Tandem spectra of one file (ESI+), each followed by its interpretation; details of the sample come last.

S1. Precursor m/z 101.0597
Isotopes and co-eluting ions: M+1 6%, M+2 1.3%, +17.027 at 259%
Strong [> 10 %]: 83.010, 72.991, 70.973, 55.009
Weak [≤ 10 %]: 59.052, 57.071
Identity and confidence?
Tentative composition C5H9O2+. A better scan would help confirm this. Some main peaks are unassigned, so the spectrum may be mixed. tR 9.0 min. CE 35.

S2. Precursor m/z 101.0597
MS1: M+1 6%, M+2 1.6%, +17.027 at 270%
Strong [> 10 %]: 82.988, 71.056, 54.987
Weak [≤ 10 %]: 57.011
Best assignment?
Tentative composition C5H9O2+. A better scan would help confirm this. Some main peaks are unassigned, so the spectrum may be mixed. tR 9.0 min. CE 35.

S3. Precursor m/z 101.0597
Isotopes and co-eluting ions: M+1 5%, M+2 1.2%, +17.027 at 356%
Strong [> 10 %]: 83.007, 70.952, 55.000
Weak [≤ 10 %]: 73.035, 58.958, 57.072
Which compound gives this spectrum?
Tentative composition C5H9O2+. A better scan would help confirm this. Some main peaks are unassigned, so the spectrum may be mixed. tR 8.9 min. CE 35.

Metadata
Listed for the study as a whole: Physcomitrium patens, blank sample
Instrument: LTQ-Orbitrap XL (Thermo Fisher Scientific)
Sample metadata: treatment: 18O treatment; organism: Physcomitrium patens; tissue: gametophore
Dataset: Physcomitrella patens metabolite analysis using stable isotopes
